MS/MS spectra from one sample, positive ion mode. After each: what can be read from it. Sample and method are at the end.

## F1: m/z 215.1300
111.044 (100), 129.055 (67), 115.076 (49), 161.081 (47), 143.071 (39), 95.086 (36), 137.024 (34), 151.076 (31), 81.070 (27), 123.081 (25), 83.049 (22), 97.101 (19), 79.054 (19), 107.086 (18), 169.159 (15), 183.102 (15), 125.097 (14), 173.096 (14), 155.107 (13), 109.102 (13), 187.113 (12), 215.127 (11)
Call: C11H19O4+; most likely C11H18O4 as [M+H]+. No structure assigned. Confidence 0.73. Retention time: 8.8 min.
Assigned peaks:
  215.127: C11H19O4+ (precursor)
  183.102: C10H15O3+ (loss of CH4O)
  161.081: C7H13O4+ (loss of C4H6)
  155.107: C9H15O2+ (loss of C2H4O2)
  151.076: C9H11O2+ (loss of C2H8O2)
  143.071: C7H11O3+ (loss of C4H8O)
  129.055: C6H9O3+ (loss of C5H10O)
  125.097: C8H13O+ (loss of C3H6O3)
  123.081: C8H11O+ (loss of C3H8O3)
  115.076: C6H11O2+
  111.044: C6H7O2+
  109.102: C8H13+
  107.086: C8H11+
  97.101: C7H13+
  95.086: C7H11+
  83.049: C5H7O+
  81.070: C6H9+
  79.054: C6H7+

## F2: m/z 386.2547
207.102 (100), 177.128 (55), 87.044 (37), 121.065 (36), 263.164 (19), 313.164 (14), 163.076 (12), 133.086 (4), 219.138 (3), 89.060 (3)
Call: [M+NH4]+ of C20H32O6, probably Cc1cc(CCC(=O)OCCOCCOCCO)cc(C(C)(C)C)c1O. Likely class: Benzene and substituted derivatives. Confidence 0.80. Retention time: 8.8 min.
Assigned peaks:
  313.164: C16H25O6+ (loss of C4H11N)
  207.102: C12H15O3+
  177.128: C12H17O+
  163.076: C10H11O2+
  121.065: C8H9O+
  87.044: C4H7O2+
Candidates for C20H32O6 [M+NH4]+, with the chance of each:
  Cc1cc(CCC(=O)OCCOCCOCCO)cc(C(C)(C)C)c1O (0.80)
  not listed (0.20)

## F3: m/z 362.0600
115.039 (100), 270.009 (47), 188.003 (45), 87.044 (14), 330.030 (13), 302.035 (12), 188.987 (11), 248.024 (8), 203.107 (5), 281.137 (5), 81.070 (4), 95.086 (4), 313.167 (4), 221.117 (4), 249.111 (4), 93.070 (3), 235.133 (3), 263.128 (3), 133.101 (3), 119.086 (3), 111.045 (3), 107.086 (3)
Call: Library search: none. Candidate ion formulas, none certain: C13H11F3N3O6+ 0.29. By mass alone: 115.039 C5H7O3+, 87.044 C4H7O2+. Retention time: 8.8 min.

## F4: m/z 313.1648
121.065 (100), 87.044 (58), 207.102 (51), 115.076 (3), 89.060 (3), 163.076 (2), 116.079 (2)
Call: C16H25O6+; most likely C16H24O6 as [M+H]+. No structure assigned. Confidence 0.85. Retention time: 8.8 min.
Assigned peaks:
  207.102: C12H15O3+
  121.065: C8H9O+
  87.044: C4H7O2+
Candidates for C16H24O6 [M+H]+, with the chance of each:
  COc1ccc(CCC(=O)OCCOCCOCCO)cc1 (in silico) (0.16)
  not listed (0.84)

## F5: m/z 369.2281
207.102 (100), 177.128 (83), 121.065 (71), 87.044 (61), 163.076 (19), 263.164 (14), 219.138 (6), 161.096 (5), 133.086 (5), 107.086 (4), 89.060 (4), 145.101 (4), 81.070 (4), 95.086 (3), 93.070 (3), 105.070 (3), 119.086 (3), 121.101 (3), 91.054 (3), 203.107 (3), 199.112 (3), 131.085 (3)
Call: [M+H]+ of C20H32O6, probably Cc1cc(CCC(=O)OCCOCCOCCO)cc(C(C)(C)C)c1O. Likely class: Benzene and substituted derivatives. Confidence 0.71. Retention time: 8.8 min.
Assigned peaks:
  263.164: C16H23O3+
  219.138: C14H19O2+
  207.102: C12H15O3+
  177.128: C12H17O+
  163.076: C10H11O2+
  161.096: C11H13O+
  133.086: C6H13O3+
  121.065: C8H9O+
  107.086: C8H11+
  87.044: C4H7O2+
Candidates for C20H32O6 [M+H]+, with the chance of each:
  Cc1cc(CCC(=O)OCCOCCOCCO)cc(C(C)(C)C)c1O (0.71)
  not listed (0.29)

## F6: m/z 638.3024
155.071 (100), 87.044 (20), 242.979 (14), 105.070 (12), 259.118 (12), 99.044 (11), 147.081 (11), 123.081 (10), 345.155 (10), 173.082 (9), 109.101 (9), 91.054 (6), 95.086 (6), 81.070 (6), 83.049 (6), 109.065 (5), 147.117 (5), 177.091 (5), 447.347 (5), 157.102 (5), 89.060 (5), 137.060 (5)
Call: Ion formula probably C28H48NO15+. Confidence 0.57. Retention time: 8.8 min.
Assigned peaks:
  345.155: C16H25O8+
  259.118: C12H19O6+
  177.091: C11H13O2+
  173.082: C8H13O4+
  157.102: C12H13+
  155.071: C8H11O3+
  147.117: C11H15+
  147.081: C10H11O+
  137.060: C8H9O2+
  123.081: C8H11O+
  109.101: C8H13+
  109.065: C7H9O+
  105.070: C8H9+
  99.044: C5H7O2+
  95.086: C7H11+
  91.054: C7H7+
  89.060: C4H9O2+
  87.044: C4H7O2+
  83.049: C5H7O+
  81.070: C6H9+

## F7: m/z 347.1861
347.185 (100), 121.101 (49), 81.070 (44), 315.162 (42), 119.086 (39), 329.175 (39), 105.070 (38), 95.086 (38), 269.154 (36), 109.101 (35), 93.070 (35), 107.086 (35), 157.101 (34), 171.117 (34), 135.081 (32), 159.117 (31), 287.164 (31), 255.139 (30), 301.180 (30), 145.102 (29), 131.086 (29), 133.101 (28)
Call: Composition C20H27O5+; not identified further. A better scan would help confirm this. Confidence 0.97. Retention time: 8.9 min.
Assigned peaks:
  347.185: C20H27O5+ (precursor)
  329.175: C20H25O4+ (loss of H2O)
  301.180: C19H25O3+ (loss of CH2O2)
  287.164: C18H23O3+ (loss of C2H4O2)
  269.154: C18H21O2+ (loss of C2H6O3)
  255.139: C17H19O2+ (loss of C3H8O3)
  171.117: C13H15+
  159.117: C12H15+
  157.101: C12H13+
  145.102: C11H13+
  135.081: C9H11O+
  133.101: C10H13+
  131.086: C10H11+
  121.101: C9H13+
  119.086: C9H11+
  109.101: C8H13+
  107.086: C8H11+
  105.070: C8H9+
  95.086: C7H11+
  93.070: C7H9+
  81.070: C6H9+

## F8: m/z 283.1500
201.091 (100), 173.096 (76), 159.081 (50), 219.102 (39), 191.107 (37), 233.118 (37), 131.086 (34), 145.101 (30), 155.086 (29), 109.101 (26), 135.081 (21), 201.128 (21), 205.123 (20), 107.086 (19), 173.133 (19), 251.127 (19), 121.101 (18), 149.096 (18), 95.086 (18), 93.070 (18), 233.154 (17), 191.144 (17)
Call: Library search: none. No confident formula. By mass alone: 173.133 C13H17+, 155.086 C12H11+, 145.101 C11H13+, 131.086 C10H11+, 121.101 C9H13+, 109.101 C8H13+, 107.086 C8H11+, 95.086 C7H11+, 93.070 C7H9+. Retention time: 8.9 min.

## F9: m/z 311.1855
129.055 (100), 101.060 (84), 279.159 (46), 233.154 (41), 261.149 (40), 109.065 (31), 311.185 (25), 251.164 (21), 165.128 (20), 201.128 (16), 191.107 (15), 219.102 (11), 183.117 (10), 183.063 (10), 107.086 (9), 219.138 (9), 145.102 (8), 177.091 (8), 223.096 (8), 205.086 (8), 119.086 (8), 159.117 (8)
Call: C17H27O5+; most likely C17H26O5 as [M+H]+. No structure assigned. Confidence 0.80. Retention time: 8.9 min.
Assigned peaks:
  311.185: C17H27O5+ (precursor)
  279.159: C16H23O4+ (loss of CH4O)
  261.149: C16H21O3+ (loss of CH6O2)
  251.164: C15H23O3+ (loss of C2H4O2)
  233.154: C15H21O2+ (loss of C2H6O3)
  219.138: C14H19O2+ (loss of C3H8O3)
  201.128: C14H17O+
  191.107: C12H15O2+
  183.117: C14H15+
  177.091: C11H13O2+
  165.128: C11H17O+
  159.117: C12H15+
  145.102: C11H13+
  129.055: C6H9O3+
  119.086: C9H11+
  109.065: C7H9O+
  107.086: C8H11+
  101.060: C5H9O2+

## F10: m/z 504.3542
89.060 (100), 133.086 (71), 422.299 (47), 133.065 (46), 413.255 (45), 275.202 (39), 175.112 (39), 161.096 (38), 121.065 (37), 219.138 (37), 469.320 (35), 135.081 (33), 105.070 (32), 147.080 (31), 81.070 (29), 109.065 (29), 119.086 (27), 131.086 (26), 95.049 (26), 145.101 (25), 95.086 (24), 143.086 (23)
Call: C26H50NO8+; most likely C26H46O8 as [M+NH4]+. No structure assigned. A better scan would help confirm this. Confidence 0.79. Retention time: 8.9 min.
Assigned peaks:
  275.202: C18H27O2+
  219.138: C14H19O2+
  175.112: C12H15O+
  161.096: C11H13O+
  147.080: C10H11O+
  145.101: C11H13+
  143.086: C11H11+
  135.081: C9H11O+
  133.086: C6H13O3+
  133.065: C9H9O+
  131.086: C10H11+
  121.065: C8H9O+
  119.086: C9H11+
  109.065: C7H9O+
  105.070: C8H9+
  95.086: C7H11+
  95.049: C6H7O+
  89.060: C4H9O2+
  81.070: C6H9+

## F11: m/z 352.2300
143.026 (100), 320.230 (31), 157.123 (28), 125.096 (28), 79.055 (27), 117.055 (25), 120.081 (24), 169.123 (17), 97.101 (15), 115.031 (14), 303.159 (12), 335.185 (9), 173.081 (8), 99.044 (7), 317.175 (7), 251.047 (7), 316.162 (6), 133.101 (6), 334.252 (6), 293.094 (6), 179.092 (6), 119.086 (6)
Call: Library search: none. No confident formula. By mass alone: 169.123 C10H17O2+, 157.123 C9H17O2+, 133.101 C10H13+, 125.096 C8H13O+, 120.081 C8H10N+, 119.086 C9H11+, 117.055 C5H9O3+, 99.044 C5H7O2+, 97.101 C7H13+, 79.055 C6H7+. Often a marker: 120.081 (phenylalanine immonium); isomers are possible. Retention time: 8.9 min.

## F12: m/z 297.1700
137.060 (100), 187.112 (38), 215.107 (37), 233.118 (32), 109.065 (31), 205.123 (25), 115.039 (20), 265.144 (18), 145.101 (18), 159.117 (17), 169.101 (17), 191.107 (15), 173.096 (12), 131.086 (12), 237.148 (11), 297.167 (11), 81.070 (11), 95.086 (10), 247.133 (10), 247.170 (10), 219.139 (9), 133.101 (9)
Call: C16H25O5+; most likely C16H24O5 as [M+H]+. No structure assigned. Confidence 0.88. Retention time: 8.9 min.
Assigned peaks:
  297.167: C16H25O5+ (precursor)
  265.144: C15H21O4+ (loss of CH4O)
  247.133: C15H19O3+ (loss of CH6O2)
  233.118: C14H17O3+ (loss of C2H8O2)
  219.139: C14H19O2+ (loss of C2H6O3)
  215.107: C14H15O2+ (loss of C2H10O3)
  205.123: C13H17O2+ (loss of C3H8O3)
  191.107: C12H15O2+
  187.112: C13H15O+
  169.101: C13H13+
  159.117: C12H15+
  145.101: C11H13+
  137.060: C8H9O2+
  133.101: C10H13+
  131.086: C10H11+
  115.039: C5H7O3+
  109.065: C7H9O+
  95.086: C7H11+
  81.070: C6H9+

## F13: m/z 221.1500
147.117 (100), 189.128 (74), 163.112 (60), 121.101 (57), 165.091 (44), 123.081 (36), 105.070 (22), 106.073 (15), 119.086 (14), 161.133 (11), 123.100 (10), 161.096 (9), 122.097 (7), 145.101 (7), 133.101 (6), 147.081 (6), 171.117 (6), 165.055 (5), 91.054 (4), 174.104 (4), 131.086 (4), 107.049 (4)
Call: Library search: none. No confident formula. Retention time: 8.9 min.

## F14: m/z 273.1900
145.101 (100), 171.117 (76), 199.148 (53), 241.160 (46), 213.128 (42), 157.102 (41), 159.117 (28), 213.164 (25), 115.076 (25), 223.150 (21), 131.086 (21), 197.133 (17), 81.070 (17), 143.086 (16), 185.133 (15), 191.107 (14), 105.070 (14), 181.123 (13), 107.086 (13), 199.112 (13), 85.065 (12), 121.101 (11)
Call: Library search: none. No confident formula. By mass alone: 115.076 C6H11O2+, 85.065 C5H9O+, 81.070 C6H9+. Retention time: 9.0 min.

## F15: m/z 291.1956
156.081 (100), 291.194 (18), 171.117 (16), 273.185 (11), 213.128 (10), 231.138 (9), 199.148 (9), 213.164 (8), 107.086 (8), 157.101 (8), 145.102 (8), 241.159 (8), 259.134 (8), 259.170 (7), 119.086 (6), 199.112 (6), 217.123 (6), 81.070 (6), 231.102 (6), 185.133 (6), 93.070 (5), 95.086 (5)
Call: Ion formula probably C18H27O3+. Much of the strong signal is not assigned to this ion. Retention time: 9.0 min.

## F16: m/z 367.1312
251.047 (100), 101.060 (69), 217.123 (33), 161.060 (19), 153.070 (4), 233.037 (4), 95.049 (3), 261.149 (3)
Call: Ion formula probably C20H24KO4+. A better scan would help confirm this. Confidence 0.80. Retention time: 9.0 min.
Assigned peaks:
  251.047: C14H12KO2+
  217.123: C14H17O2+
  161.060: C10H9O2+
  153.070: C12H9+
  101.060: C5H9O2+

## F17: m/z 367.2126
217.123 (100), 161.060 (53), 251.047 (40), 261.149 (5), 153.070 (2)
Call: C20H31O6+; most likely C20H30O6 as [M+H]+. No structure assigned. Confidence 0.75. Retention time: 9.1 min.
Assigned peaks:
  261.149: C16H21O3+
  217.123: C14H17O2+
  161.060: C10H9O2+

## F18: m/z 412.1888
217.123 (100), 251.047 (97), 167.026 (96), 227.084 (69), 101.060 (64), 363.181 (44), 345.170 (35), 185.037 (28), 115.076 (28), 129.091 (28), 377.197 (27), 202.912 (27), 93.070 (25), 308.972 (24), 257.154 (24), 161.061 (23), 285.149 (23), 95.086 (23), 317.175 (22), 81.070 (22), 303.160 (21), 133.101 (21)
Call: Ion formula probably C21H31ClNO5+. Confidence 0.88. Retention time: 9.1 min.
Assigned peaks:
  345.170: C17H28ClNO4+•
  317.175: C19H25O4+ (loss of C2H6ClNO)
  303.160: C18H23O4+
  285.149: C18H21O3+
  257.154: C17H21O2+
  251.047: C13H12ClO3+
  227.084: C12H16ClO2+
  217.123: C14H17O2+
  185.037: C9H10ClO2+
  167.026: C9H8ClO+
  161.061: C10H9O2+
  133.101: C10H13+
  129.091: C7H13O2+
  115.076: C6H11O2+
  101.060: C5H9O2+
  95.086: C7H11+
  93.070: C7H9+
  81.070: C6H9+

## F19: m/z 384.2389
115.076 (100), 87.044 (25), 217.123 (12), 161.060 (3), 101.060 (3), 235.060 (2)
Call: Ion formula probably C20H34NO6+. Another ion of the same compound would help confirm this. Confidence 0.71. Retention time: 9.1 min.
Assigned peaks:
  115.076: C6H11O2+
  87.044: C4H7O2+

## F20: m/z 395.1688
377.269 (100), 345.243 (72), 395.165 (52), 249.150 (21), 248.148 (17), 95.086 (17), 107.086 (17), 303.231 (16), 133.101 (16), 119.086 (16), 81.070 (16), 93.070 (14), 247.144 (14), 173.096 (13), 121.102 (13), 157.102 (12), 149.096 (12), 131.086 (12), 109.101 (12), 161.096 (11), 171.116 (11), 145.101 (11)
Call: Ion formula probably C18H28NaO8+. A better scan would help confirm this. Confidence 0.80. Retention time: 9.1 min.
Assigned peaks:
  395.165: C18H28NaO8+ (precursor)
  249.150: C15H21O3+
  173.096: C12H13O+
  171.116: C13H15+
  161.096: C11H13O+
  157.102: C12H13+
  149.096: C10H13O+
  145.101: C11H13+
  133.101: C10H13+
  131.086: C10H11+
  121.102: C9H13+
  119.086: C9H11+
  109.101: C8H13+
  107.086: C8H11+
  95.086: C7H11+
  93.070: C7H9+
  81.070: C6H9+

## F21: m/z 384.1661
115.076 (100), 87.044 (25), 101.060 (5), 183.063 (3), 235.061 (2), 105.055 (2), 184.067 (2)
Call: Ion formula probably C18H26NO8+. The call may need more than this one scan. Confidence 0.59. Retention time: 9.1 min.
Assigned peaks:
  115.076: C6H11O2+
  101.060: C5H9O2+
  87.044: C4H7O2+

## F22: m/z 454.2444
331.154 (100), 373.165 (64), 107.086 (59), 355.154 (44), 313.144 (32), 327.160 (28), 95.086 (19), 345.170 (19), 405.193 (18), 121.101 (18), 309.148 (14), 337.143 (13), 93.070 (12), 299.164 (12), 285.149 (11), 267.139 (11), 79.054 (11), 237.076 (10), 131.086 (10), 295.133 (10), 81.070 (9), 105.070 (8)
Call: C23H36NO8+; most likely C23H32O8 as [M+NH4]+. No structure assigned. Confidence 1.00. Retention time: 9.2 min.
Assigned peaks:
  405.193: C22H29O7+ (loss of CH7NO)
  373.165: C21H25O6+ (loss of C2H11NO2)
  355.154: C21H23O5+ (loss of C2H13NO3)
  345.170: C20H25O5+
  337.143: C21H21O4+
  327.160: C20H23O4+
  309.148: C20H21O3+
  237.076: C12H13O5+
  131.086: C10H11+
  121.101: C9H13+
  107.086: C8H11+
  105.070: C8H9+
  95.086: C7H11+
  93.070: C7H9+
  81.070: C6H9+
  79.054: C6H7+

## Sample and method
Source given for the study: environmental samples
Mass spectrometer: Q Exactive
Setting: coral reef, Moorea
Material: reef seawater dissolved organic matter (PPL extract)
Extract: solid-phase extraction (PPL)
Project: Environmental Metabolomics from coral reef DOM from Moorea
